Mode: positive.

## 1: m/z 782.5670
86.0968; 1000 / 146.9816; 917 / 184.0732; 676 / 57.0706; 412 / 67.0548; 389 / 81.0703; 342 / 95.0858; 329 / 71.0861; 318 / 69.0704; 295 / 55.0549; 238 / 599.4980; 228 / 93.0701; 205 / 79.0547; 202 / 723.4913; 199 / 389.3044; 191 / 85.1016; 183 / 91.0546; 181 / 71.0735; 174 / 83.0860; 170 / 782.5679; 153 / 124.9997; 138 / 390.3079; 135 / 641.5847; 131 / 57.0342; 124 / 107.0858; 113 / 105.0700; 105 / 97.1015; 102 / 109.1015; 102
Likely the lipid PC 34:1 (C42H82NO8P, [M+Na]+). Estimated probability 0.76. tR 270 s.
Peaks: m/z 55.0549 C4H7+; m/z 57.0342 C3H5O+; m/z 57.0706 C4H9+; m/z 67.0548 C5H7+; m/z 69.0704 C5H9+; m/z 71.0861 C5H11+; m/z 79.0547 C6H7+; m/z 81.0703 C6H9+; m/z 83.0860 C6H11+; m/z 85.1016 C6H13+; m/z 86.0968 C5H12N+; m/z 91.0546 C7H7+; m/z 93.0701 C7H9+; m/z 95.0858 C7H11+; m/z 97.1015 C7H13+; m/z 105.0700 C8H9+; m/z 107.0858 C8H11+; m/z 109.1015 C8H13+; m/z 146.9816 C2H5NaO4P+; m/z 389.3044 C23H42NaO3+; m/z 641.5847 C41H78NaO3+; m/z 782.5679 C42H82NNaO8P+ (precursor)

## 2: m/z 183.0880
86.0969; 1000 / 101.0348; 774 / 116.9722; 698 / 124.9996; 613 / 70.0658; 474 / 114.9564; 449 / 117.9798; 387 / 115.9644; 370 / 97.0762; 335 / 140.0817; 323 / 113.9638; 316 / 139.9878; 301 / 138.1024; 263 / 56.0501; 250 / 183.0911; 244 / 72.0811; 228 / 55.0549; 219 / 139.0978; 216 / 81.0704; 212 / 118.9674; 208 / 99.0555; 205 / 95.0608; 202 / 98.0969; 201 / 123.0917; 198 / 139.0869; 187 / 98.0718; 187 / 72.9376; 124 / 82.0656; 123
Best ion formula, uncertain: C7H11N4O2+. This spectrum alone may not be enough to confirm it. tR 280 s.

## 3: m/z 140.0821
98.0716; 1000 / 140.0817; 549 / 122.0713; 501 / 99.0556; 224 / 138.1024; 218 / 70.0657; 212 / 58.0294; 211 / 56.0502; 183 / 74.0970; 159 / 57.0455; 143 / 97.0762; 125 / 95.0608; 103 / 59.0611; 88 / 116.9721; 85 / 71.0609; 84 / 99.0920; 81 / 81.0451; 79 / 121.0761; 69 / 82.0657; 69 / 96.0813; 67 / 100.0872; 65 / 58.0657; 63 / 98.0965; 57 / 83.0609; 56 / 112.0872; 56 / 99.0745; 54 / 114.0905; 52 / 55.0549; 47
Likely formula C6H9N3O ([M+H]+, ion C6H10N3O+). Estimated probability 0.85. tR 281 s.
Peaks: m/z 55.0549 C4H7+ (C2H3N3O lost); m/z 56.0502 C3H6N+ (C3H4N2O lost); m/z 57.0455 C2H5N2+ (C4H5NO lost); m/z 58.0294 C2H4NO+ (C4H6N2 lost); m/z 58.0657 C3H8N+ (C3H2N2O lost); m/z 59.0611 C2H7N2+ (C4H3NO lost); m/z 70.0657 C4H8N+ (C2H2N2O lost); m/z 71.0609 C3H7N2+ (C3H3NO lost); m/z 81.0451 C4H5N2+ (C2H5NO lost); m/z 82.0657 C5H8N+ (CH2N2O lost); m/z 83.0609 C4H7N2+ (C2H3NO lost); m/z 95.0608 C5H7N2+ (CH3NO lost); m/z 97.0762 C5H9N2+ (HNCO lost); m/z 98.0716 C4H8N3+ (C2H2O lost); m/z 99.0556 C4H7N2O+ (C2H3N lost); m/z 112.0872 C5H10N3+ (CO lost); m/z 122.0713 C6H8N3+ (H2O lost); m/z 140.0817 C6H10N3O+ (precursor)

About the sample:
Acquired on: Q Exactive Plus
Method: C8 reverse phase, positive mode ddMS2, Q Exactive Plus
Run type: blank
Data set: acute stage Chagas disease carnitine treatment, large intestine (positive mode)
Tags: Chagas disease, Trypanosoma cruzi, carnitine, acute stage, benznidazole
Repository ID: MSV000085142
